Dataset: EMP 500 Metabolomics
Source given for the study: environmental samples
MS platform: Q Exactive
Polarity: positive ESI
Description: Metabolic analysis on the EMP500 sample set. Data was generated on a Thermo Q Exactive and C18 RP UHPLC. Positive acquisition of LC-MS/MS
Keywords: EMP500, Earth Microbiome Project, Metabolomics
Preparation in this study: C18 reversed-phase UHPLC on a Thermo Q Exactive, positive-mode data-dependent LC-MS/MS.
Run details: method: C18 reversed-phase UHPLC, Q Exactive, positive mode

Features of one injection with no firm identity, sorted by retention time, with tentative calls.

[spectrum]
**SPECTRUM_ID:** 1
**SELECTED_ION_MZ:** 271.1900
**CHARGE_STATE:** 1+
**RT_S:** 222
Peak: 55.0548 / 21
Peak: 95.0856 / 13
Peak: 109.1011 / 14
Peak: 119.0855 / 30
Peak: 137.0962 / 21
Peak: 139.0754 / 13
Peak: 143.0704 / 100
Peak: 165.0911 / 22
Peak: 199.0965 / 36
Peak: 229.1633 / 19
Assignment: Likely formula C15H26O4 ([M+H]+, ion C15H27O4+).
Assigned peaks: 55.0548: C4H7+; 95.0856: C7H11+; 109.1011: C8H13+; 119.0855: C9H11+; 137.0962: C9H13O+; 139.0754: C8H11O2+; 143.0704: C7H11O3+; 199.0965: C10H15O4+ (C5H12 lost)

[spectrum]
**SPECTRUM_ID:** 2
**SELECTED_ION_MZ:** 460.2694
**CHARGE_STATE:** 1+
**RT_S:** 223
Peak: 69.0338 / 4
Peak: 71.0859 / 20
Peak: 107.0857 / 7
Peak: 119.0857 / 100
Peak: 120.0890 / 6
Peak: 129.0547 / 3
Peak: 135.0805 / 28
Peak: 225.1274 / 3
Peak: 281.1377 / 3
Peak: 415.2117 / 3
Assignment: Candidate ion formulas, none certain: C26H38NO6+ (86% of fragment height). If C26H38NO6+: assigned ions: 135.0805 C9H11O+, 119.0857 C9H11+, 107.0857 C8H11+, 71.0859 C5H11+, 69.0338 C4H5O+. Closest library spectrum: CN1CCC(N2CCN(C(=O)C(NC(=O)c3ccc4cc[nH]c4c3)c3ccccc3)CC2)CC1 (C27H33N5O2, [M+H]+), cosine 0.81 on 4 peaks; too weak to name it.

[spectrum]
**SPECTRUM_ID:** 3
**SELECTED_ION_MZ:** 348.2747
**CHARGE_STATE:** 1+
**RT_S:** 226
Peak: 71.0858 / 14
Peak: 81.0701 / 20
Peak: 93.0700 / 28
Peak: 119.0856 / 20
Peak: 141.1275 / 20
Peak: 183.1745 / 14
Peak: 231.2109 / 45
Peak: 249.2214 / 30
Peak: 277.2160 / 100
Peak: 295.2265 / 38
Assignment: Tentatively the lipid FA 18:1;O3 (C18H34O5, [M+NH4]+).
Assigned peaks: 71.0858: C5H11+; 81.0701: C6H9+; 93.0700: C7H9+; 119.0856: C9H11+; 141.1275: C9H17O+; 183.1745: C12H23O+; 231.2109: C17H27+; 249.2214: C17H29O+ (CH9NO4 lost); 277.2160: C18H29O2+ (H9NO3 lost); 295.2265: C18H31O3+ (2 H2O + NH3 lost)

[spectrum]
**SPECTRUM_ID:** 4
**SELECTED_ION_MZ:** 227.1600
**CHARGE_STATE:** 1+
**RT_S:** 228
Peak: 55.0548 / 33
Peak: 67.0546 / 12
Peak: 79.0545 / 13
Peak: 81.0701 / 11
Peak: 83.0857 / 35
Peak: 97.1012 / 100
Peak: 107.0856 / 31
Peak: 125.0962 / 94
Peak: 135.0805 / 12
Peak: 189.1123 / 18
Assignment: By mass alone: 67.0546 C5H7+, 55.0548 C4H7+.

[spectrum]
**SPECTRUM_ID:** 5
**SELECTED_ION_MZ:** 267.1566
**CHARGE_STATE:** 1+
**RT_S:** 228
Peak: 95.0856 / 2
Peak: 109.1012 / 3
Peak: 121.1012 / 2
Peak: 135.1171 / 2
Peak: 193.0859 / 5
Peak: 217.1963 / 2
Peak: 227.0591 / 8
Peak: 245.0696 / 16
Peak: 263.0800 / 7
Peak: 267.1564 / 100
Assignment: The ion is C13H24NaO4+. This ion alone may not settle the call.

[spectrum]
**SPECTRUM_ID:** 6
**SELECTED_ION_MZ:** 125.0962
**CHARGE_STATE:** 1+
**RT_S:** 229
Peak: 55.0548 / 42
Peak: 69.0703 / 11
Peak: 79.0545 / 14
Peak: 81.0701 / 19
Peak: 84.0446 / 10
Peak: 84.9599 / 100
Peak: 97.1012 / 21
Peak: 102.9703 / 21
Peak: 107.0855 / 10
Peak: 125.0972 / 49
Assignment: Likely formula C8H12O ([M+H]+, ion C8H13O+).

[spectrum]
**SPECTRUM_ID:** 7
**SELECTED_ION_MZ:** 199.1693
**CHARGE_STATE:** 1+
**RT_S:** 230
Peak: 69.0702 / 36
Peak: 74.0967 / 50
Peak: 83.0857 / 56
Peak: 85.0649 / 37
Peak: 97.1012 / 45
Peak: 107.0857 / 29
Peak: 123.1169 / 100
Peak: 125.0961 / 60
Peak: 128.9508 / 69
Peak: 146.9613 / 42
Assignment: Tentatively 5-Dodecanolide, CCCCCCCC1CCCC(=O)O1 or a related isomer (C12H22O2, [M+H]+).
Chance of each structure for C12H22O2 [M+H]+: 5-Dodecanolide, CCCCCCCC1CCCC(=O)O1 (34%); 7-Hexyloxepan-2-one, CCCCCCC1CCCCC(=O)O1 (14%); gamma-Dodecalactone, CCCCCCCCC1CCC(=O)O1 (8%); not listed (44%)
Assigned peaks: 69.0702: C5H9+; 83.0857: C6H11+; 85.0649: C5H9O+; 97.1012: C7H13+; 107.0857: C8H11+ (C4H12O2 lost); 123.1169: C9H15+ (C3H8O2 lost); 125.0961: C8H13O+ (C4H10O lost)

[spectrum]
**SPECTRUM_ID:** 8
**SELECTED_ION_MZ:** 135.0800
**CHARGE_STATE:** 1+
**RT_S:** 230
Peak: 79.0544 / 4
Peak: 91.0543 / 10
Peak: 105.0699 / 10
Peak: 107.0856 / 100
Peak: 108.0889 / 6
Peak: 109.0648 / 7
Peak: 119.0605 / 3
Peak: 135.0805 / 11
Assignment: Likely formula C9H10O ([M+H]+, ion C9H11O+). Class: Benzene and substituted derivatives.
Chance of each structure for C9H10O [M+H]+: 3,4-Dimethylbenzaldehyde, Cc1ccc(C=O)cc1C (15%); 2,4-Dimethylbenzaldehyde, Cc1ccc(C=O)c(C)c1 (7%); 3,5-Dimethylbenzaldehyde, Cc1cc(C)cc(C=O)c1 (4%); not listed (74%)
Assigned peaks: 91.0543: C7H7+ (C2H4O lost); 105.0699: C8H9+ (CH2O lost); 107.0856: C8H11+ (CO lost); 109.0648: C7H9O+ (C2H2 lost); 135.0805: C9H11O+ (precursor)

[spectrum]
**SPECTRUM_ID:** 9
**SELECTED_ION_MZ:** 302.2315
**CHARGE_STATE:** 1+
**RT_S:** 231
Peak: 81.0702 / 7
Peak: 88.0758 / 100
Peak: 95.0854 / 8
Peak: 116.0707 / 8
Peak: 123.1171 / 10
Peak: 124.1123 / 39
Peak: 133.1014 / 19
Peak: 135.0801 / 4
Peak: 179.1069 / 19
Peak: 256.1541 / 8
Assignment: Tentative composition C16H32NO4+.
Chance of each structure for C16H31NO4 [M+H]+: N-tetradecanoyl-(2S)-hydroxyglycine, CCCCCCCCCCCCCC(=O)NC(O)C(=O)O (19%); not listed (81%)
Assigned peaks: 81.0702: C6H9+; 88.0758: C4H10NO+; 95.0854: C7H11+; 116.0707: C5H10NO2+; 123.1171: C9H15+; 124.1123: C8H14N+; 133.1014: C10H13+; 135.0801: C9H11O+

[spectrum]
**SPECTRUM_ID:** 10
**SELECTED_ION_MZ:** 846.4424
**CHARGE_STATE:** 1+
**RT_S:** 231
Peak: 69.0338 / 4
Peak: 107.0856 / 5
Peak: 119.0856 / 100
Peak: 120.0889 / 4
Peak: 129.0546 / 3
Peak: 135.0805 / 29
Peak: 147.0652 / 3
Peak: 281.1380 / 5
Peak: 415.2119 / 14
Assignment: Tentative composition C48H64NO12+. This ion alone may not settle the call.
Assigned peaks: 107.0856: C8H11+; 119.0856: C9H11+; 135.0805: C9H11O+; 281.1380: C15H21O5+; 415.2119: C24H31O6+

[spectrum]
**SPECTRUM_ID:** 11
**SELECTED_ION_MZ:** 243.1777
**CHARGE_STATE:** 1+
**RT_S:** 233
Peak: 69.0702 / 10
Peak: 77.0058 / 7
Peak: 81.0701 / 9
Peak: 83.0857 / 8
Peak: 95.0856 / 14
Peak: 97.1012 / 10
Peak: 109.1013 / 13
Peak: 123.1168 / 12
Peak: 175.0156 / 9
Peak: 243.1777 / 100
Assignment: Likely formula C14H26OS ([M+H]+, ion C14H27OS+). This scan alone may not settle the call.
Assigned peaks: 69.0702: C5H9+; 77.0058: C2H5OS+; 81.0701: C6H9+; 83.0857: C6H11+; 95.0856: C7H11+; 97.1012: C7H13+; 109.1013: C8H13+; 123.1168: C9H15+; 243.1777: C14H27OS+ (precursor)

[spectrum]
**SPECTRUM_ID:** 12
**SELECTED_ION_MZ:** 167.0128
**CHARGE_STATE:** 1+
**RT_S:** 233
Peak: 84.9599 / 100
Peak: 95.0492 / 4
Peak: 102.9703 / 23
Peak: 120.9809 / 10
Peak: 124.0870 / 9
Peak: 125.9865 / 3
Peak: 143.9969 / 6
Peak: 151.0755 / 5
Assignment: Likely inorganic or metal-containing ion.

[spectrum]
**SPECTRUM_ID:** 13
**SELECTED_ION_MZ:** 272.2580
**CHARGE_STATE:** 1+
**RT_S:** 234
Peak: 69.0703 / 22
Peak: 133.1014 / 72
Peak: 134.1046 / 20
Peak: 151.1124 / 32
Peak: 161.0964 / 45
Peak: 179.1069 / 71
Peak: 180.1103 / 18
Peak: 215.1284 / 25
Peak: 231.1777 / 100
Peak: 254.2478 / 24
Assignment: Tentative composition C16H34NO2+. Much of the strong signal is not assigned to this ion.

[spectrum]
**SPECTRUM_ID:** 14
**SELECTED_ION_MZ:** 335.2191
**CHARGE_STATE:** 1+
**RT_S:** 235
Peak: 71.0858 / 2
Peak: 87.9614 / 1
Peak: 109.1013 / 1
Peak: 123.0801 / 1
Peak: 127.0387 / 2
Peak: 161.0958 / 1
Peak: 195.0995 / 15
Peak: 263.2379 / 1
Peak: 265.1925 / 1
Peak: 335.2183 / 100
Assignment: Tentative composition C18H32NaO4+.
Assigned peaks: 71.0858: C5H11+; 109.1013: C8H13+; 123.0801: C8H11O+; 127.0387: C6H7O3+; 161.0958: C11H13O+; 195.0995: C9H16NaO3+; 335.2183: C18H32NaO4+ (precursor)

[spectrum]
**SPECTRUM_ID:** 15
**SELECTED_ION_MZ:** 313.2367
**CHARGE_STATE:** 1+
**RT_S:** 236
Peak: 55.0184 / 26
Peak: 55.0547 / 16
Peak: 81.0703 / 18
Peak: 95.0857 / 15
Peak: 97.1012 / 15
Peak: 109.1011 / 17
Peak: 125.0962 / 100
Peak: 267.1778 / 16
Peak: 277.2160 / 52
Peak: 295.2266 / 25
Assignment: Tentatively the lipid FA 18:2;O2 (C18H32O4, [M+H]+).
Assigned peaks: 55.0184: C3H3O+; 55.0547: C4H7+; 81.0703: C6H9+; 95.0857: C7H11+; 97.1012: C7H13+; 109.1011: C8H13+; 125.0962: C8H13O+; 277.2160: C18H29O2+ (2 H2O lost); 295.2266: C18H31O3+ (H2O lost)

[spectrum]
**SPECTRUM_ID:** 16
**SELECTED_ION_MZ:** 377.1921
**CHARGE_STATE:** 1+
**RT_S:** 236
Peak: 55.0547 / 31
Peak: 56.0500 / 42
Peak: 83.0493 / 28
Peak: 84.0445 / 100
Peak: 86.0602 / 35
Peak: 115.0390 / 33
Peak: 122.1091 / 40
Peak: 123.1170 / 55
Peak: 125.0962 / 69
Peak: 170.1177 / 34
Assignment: Tentative composition C19H30NaO6+. This scan alone may not settle the call.
Assigned peaks: 55.0547: C4H7+; 83.0493: C5H7O+; 115.0390: C5H7O3+; 123.1170: C9H15+; 125.0962: C8H13O+

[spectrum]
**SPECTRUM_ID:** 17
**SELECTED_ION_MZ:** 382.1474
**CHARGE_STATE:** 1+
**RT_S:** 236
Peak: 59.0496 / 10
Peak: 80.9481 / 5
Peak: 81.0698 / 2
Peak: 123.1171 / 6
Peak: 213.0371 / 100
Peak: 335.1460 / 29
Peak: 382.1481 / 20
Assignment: Tentative composition C16H25NNaO8+.
Assigned peaks: 59.0496: C3H7O+; 123.1171: C9H15+; 213.0371: C7H10NaO6+; 382.1481: C16H25NNaO8+ (precursor)

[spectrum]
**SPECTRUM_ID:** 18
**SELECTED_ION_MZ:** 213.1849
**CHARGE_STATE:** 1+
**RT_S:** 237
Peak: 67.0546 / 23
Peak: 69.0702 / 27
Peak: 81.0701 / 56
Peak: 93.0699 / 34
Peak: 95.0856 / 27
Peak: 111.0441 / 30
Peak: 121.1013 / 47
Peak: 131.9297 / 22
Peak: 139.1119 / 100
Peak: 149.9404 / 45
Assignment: Likely formula C13H24O2 ([M+H]+, ion C13H25O2+).
Assigned peaks: 67.0546: C5H7+; 69.0702: C5H9+; 81.0701: C6H9+; 93.0699: C7H9+; 95.0856: C7H11+; 139.1119: C9H15O+ (C4H10O lost)

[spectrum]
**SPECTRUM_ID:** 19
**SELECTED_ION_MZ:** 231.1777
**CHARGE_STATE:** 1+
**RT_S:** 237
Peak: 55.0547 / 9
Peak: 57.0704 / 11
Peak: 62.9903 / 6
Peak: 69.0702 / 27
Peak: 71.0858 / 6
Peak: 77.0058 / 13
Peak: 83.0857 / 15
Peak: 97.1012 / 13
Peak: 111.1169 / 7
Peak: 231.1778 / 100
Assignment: Likely formula C13H26OS ([M+H]+, ion C13H27OS+).
Chance of each structure for C13H26OS [M+H]+: 1-sulfinyltridecane, CCCCCCCCCCCCC=S=O (11%); not listed (89%)
Assigned peaks: 55.0547: C4H7+; 57.0704: C4H9+; 62.9903: CH3OS+; 69.0702: C5H9+; 71.0858: C5H11+; 77.0058: C2H5OS+; 83.0857: C6H11+; 97.1012: C7H13+; 111.1169: C8H15+; 231.1778: C13H27OS+ (precursor)

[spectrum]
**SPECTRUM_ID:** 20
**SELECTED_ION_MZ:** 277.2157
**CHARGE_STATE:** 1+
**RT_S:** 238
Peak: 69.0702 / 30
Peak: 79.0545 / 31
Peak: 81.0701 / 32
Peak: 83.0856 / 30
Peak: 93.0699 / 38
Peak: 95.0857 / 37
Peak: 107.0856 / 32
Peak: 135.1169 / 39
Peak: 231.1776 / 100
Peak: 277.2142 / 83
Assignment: By mass alone: 135.1169 C10H15+, 107.0856 C8H11+, 95.0857 C7H11+, 93.0699 C7H9+, 83.0856 C6H11+, 81.0701 C6H9+, 79.0545 C6H7+, 69.0702 C5H9+.

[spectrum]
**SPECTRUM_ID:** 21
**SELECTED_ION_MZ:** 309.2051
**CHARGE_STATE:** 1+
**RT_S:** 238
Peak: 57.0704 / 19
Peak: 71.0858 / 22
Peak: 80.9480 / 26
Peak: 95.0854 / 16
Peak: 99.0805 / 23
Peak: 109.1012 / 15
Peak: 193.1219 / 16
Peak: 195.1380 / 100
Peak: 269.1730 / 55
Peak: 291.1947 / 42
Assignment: Tentative composition C18H29O4+.
Assigned peaks: 57.0704: C4H9+; 71.0858: C5H11+; 95.0854: C7H11+; 99.0805: C6H11O+; 109.1012: C8H13+; 193.1219: C12H17O2+; 195.1380: C12H19O2+; 291.1947: C18H27O3+ (H2O lost)

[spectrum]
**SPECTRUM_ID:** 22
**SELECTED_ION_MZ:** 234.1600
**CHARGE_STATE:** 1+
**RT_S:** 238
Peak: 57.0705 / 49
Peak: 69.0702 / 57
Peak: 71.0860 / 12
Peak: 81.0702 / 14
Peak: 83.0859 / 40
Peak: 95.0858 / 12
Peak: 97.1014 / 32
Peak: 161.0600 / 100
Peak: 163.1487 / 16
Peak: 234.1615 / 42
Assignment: By mass alone: 163.1487 C12H19+, 97.1014 C7H13+, 95.0858 C7H11+, 83.0859 C6H11+, 81.0702 C6H9+, 71.0860 C5H11+, 69.0702 C5H9+, 57.0705 C4H9+.

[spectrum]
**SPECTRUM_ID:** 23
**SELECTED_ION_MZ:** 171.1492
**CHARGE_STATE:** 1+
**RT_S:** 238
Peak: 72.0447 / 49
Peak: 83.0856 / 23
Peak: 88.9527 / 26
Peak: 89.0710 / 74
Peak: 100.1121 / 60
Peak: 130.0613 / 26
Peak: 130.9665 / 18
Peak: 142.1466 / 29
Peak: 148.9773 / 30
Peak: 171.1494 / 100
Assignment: Likely formula C9H18N2O ([M+H]+, ion C9H19N2O+).
Chance of each structure for C9H18N2O [M+H]+: 3-Cyclohexyl-1,1-dimethylurea, CN(C)C(=O)NC1CCCCC1 (32%); 1-Cyclohexyl-3-ethylurea, CCNC(=O)NC1CCCCC1 (4%); not listed (64%)
Assigned peaks: 72.0447: C3H6NO+ (C6H13N lost); 83.0856: C6H11+ (C3H8N2O lost); 89.0710: C3H9N2O+ (C6H10 lost); 100.1121: C6H14N+ (C3H5NO lost); 171.1494: C9H19N2O+ (precursor)

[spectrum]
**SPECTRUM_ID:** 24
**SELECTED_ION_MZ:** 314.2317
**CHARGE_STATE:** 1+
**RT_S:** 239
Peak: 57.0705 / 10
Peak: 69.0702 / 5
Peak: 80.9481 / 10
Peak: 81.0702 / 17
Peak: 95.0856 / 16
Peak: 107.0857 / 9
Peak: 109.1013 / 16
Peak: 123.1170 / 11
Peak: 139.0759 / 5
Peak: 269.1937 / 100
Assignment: The ion is C17H32NO4+. This scan alone may not settle the call. Much of the strong signal is not assigned to this ion.

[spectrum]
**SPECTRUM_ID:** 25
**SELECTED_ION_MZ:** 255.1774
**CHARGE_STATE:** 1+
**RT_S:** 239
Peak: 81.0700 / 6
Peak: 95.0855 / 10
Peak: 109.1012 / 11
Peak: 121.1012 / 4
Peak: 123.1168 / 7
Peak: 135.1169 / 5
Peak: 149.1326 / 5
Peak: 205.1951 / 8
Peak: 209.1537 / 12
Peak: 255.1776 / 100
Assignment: Tentative composition C15H27OS+. This scan alone may not settle the call.
Assigned peaks: 81.0700: C6H9+; 95.0855: C7H11+; 109.1012: C8H13+; 121.1012: C9H13+; 123.1168: C9H15+; 135.1169: C10H15+; 149.1326: C11H17+; 205.1951: C15H25+ (H2OS lost); 255.1776: C15H27OS+ (precursor)

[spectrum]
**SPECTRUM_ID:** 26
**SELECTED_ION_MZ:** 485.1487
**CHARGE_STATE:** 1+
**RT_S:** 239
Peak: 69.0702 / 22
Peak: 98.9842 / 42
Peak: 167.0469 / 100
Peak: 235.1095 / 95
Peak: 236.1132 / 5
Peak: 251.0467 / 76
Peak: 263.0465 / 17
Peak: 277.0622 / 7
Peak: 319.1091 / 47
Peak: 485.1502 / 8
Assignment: Tentative composition C22H31O8P2+.
Chance of each structure for C22H30O8P2 [M+H]+: CC1(C)COP(=O)(OCC(C)(C)COP(=O)(Oc2ccccc2)Oc2ccccc2)OC1 (in silico) (19%); not listed (81%)
Assigned peaks: 69.0702: C5H9+; 98.9842: H4O4P+; 167.0469: C5H12O4P+; 235.1095: C10H20O4P+; 251.0467: C12H12O4P+; 263.0465: C13H12O4P+; 277.0622: C14H14O4P+; 319.1091: C17H20O4P+; 485.1502: C22H31O8P2+ (precursor)

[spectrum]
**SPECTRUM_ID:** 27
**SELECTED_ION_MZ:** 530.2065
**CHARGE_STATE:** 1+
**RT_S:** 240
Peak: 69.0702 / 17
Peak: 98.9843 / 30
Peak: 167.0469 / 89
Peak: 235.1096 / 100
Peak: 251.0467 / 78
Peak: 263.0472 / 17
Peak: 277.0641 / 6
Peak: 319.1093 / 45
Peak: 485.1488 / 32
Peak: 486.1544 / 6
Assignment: Mass differences fit C2H7N to 485.1488. By mass alone: 69.0702 C5H9+.

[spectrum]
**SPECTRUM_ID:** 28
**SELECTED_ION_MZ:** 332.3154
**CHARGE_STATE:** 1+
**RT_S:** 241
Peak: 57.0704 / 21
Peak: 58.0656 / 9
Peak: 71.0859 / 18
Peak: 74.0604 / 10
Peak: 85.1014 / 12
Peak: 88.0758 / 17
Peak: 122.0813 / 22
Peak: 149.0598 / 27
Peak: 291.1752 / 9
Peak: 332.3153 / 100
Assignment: Tentative composition C19H42NO3+. This scan alone may not settle the call.
Assigned peaks: 57.0704: C4H9+; 58.0656: C3H8N+; 71.0859: C5H11+; 74.0604: C3H8NO+; 85.1014: C6H13+; 88.0758: C4H10NO+; 122.0813: C4H12NO3+; 332.3153: C19H42NO3+ (precursor)

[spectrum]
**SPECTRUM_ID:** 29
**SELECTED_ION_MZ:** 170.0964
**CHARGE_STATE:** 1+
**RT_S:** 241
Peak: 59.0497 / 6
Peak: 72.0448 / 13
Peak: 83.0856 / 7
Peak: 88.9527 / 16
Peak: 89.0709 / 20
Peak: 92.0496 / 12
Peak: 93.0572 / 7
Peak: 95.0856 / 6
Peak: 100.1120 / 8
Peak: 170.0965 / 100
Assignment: The ion is C12H12N+.

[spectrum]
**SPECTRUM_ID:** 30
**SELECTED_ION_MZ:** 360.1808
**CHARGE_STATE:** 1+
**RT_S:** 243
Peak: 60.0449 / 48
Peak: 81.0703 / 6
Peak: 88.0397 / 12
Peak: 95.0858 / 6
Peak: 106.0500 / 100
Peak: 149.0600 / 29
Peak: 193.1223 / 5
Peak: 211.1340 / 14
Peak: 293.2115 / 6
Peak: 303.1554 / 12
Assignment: Tentative composition C20H26NO5+. This scan alone may not settle the call.
Assigned peaks: 60.0449: C2H6NO+; 81.0703: C6H9+; 88.0397: C3H6NO2+; 95.0858: C7H11+; 106.0500: C3H8NO3+; 149.0600: C9H9O2+; 193.1223: C12H17O2+; 211.1340: C12H19O3+

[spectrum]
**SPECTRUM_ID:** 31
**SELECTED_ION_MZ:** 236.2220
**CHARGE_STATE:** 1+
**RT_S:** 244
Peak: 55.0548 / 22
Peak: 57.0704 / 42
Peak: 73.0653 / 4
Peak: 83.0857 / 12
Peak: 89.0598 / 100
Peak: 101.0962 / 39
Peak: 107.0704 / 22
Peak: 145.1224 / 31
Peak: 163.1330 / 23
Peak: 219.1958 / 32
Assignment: Likely 1-[2-(2-butoxyethoxy)ethoxy]butane, CCCCOCCOCCOCCCC (C12H26O3, [M+NH4]+). Class: Organooxygen compounds.
Chance of each structure for C12H26O3 [M+NH4]+: 1-[2-(2-butoxyethoxy)ethoxy]butane, CCCCOCCOCCOCCCC (76%); not listed (24%)
Assigned peaks: 55.0548: C4H7+; 57.0704: C4H9+ (piece *CCCC); 73.0653: C4H9O+ (piece *OCCCC); 83.0857: C6H11+; 101.0962: C6H13O+ (piece *CCOCCCC); 107.0704: C4H11O3+; 163.1330: C8H19O3+ (piece *OCCOCCOCCCC); 219.1958: C12H27O3+ (NH3 lost)

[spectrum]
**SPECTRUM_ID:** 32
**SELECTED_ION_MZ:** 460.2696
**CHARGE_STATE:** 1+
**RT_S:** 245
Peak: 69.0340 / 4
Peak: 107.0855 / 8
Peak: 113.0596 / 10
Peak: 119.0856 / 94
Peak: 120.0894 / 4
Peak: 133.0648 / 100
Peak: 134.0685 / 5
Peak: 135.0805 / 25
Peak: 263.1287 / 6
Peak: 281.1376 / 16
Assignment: Likely formula C26H34O6 ([M+NH4]+, ion C26H38NO6+).
Assigned peaks: 107.0855: C8H11+; 113.0596: C6H9O2+; 119.0856: C9H11+; 133.0648: C9H9O+; 135.0805: C9H11O+; 263.1287: C15H19O4+; 281.1376: C15H21O5+

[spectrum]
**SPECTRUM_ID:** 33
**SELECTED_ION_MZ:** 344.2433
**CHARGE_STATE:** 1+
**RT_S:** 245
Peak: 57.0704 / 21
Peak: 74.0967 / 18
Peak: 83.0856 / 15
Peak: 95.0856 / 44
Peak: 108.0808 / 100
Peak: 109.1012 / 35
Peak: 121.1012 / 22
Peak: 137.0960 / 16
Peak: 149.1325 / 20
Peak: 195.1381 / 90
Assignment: Tentative composition C18H34NO5+.
Assigned peaks: 57.0704: C4H9+; 74.0967: C4H12N+; 83.0856: C6H11+; 95.0856: C7H11+; 108.0808: C7H10N+; 109.1012: C8H13+; 121.1012: C9H13+; 137.0960: C9H13O+; 149.1325: C11H17+; 195.1381: C12H19O2+

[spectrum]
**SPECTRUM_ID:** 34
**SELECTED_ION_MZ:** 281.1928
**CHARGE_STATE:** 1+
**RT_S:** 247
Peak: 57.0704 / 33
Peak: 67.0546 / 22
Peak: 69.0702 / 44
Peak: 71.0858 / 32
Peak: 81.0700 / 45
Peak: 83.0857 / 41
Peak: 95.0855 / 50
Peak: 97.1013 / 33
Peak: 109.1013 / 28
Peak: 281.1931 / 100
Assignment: By mass alone: 109.1013 C8H13+, 97.1013 C7H13+, 95.0855 C7H11+, 83.0857 C6H11+, 81.0700 C6H9+, 71.0858 C5H11+, 69.0702 C5H9+, 67.0546 C5H7+, 57.0704 C4H9+. Candidate ion formulas, none certain: C17H29OS+ (96% of fragment height).
